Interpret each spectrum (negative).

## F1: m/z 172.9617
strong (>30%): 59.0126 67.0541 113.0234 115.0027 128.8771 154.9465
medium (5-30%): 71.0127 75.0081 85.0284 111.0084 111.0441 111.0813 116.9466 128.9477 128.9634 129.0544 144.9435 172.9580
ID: No confident formula. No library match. The spectrum may be mixed. Retention 2.7 min. Energy setting: 40.

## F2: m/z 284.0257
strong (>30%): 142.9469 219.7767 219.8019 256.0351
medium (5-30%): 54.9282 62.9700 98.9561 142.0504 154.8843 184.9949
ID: Likely inorganic or metal-containing ion. (p = 0.65). Retention 2.7 min. Energy setting: 40.

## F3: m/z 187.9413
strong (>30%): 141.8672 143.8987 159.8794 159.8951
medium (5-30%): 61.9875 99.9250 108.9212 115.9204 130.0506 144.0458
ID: Likely inorganic or metal-containing ion. (p = 0.80) The spectrum may be mixed. Retention 2.6 min. Energy setting: 40.

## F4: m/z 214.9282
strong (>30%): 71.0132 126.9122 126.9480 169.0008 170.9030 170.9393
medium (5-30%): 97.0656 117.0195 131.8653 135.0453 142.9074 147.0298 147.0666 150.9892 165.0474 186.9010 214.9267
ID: No confident formula. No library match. The spectrum may be mixed. Retention 2.6 min. Energy setting: 40.

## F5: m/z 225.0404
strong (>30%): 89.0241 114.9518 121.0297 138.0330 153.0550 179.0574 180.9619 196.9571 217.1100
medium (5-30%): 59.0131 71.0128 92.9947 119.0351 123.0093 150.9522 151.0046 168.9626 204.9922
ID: The ion is C10H9O6-. A better scan would help confirm this. The spectrum may be mixed. Retention 2.7 min. Energy setting: 40.

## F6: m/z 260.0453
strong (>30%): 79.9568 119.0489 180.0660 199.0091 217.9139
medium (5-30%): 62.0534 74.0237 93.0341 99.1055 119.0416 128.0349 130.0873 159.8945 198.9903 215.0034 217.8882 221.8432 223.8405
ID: No confident formula. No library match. The spectrum may be mixed. Retention 2.7 min. Energy setting: 40.

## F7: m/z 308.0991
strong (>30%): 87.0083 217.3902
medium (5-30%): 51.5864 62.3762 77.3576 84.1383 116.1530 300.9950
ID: The ion is C11H18NO9-. Much of the strong signal is not assigned to this ion. Retention 2.7 min. Energy setting: 40.

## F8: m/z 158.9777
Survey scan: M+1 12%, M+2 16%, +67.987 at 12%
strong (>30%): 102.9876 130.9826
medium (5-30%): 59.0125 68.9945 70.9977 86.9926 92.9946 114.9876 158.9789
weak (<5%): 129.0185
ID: Probably not a sample metabolite as such: magnesium adduct ion, MgC3H3O6-. (p = 0.86). Retention 2.7 min. Energy setting: 40.

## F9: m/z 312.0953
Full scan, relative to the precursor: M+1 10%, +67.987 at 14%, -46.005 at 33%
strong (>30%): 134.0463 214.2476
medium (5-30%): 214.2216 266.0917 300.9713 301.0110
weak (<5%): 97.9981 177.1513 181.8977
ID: Best ion formula, uncertain: C11H14N5O6-. (p = 0.82). Retention 2.7 min. Energy setting: 40.
Peak formulas, by exact mass: m/z 134.0463 C5H4N5-

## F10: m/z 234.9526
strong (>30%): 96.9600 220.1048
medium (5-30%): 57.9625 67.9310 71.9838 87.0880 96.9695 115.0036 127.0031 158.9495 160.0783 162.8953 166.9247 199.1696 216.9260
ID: Likely inorganic or metal-containing ion. (p = 0.65) The spectrum may be mixed. Retention 2.7 min. Energy setting: 40.

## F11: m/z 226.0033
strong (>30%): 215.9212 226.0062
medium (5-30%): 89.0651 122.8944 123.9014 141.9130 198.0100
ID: Likely inorganic or metal-containing ion. (p = 0.65) The spectrum may be mixed. Retention 2.7 min. Energy setting: 40.

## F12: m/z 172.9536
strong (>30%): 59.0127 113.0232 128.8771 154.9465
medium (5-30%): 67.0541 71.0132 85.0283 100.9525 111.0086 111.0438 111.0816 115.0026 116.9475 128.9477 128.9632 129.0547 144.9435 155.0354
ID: No confident formula. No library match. The spectrum may be mixed. Retention 2.7 min. Energy setting: 40.

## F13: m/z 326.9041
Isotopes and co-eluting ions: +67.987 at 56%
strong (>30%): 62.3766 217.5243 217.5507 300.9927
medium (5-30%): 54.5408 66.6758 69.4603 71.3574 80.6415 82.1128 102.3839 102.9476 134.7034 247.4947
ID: Likely inorganic or metal-containing ion. A better scan would help confirm this. (p = 0.78). Retention 2.7 min. Energy setting: 40.

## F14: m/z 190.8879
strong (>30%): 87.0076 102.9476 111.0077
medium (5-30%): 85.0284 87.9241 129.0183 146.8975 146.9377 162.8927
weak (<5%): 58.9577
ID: No confident formula. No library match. The spectrum may be mixed. Retention 2.7 min. Energy setting: 40.

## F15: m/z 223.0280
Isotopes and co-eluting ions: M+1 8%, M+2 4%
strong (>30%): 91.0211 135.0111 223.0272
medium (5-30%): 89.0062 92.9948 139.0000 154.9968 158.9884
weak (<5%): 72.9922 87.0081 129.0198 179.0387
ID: Ion C7H11O6S-, likely [M-H]- of C7H12O6S; structure open. A better scan would help confirm this. (p = 0.75). Retention 2.7 min. Energy setting: 40.
Peak formulas, by exact mass: m/z 72.9922 C2HO3-; m/z 87.0081 C3H3O3-; m/z 89.0062 C3H5OS-; m/z 91.0211 C3H7OS-; m/z 135.0111 C4H7O3S- (C3H4O3 lost); m/z 223.0272 C7H11O6S- precursor
Candidates for C7H12O6S [M-H]-, with the chance of each: O=C(O)C(O)CCSCC(O)C(=O)O (in silico): 12%; other: 88%

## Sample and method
Source: Triticum aestivum
Instrument: Thermo Q Exactive HF-X Orbitrap
This injection: material: grain; strain: Zhengmai 7698; method: negative polarity, C18; extract: 80% methanol; sample source: wheat grains; cultivar: ZM7698
Project: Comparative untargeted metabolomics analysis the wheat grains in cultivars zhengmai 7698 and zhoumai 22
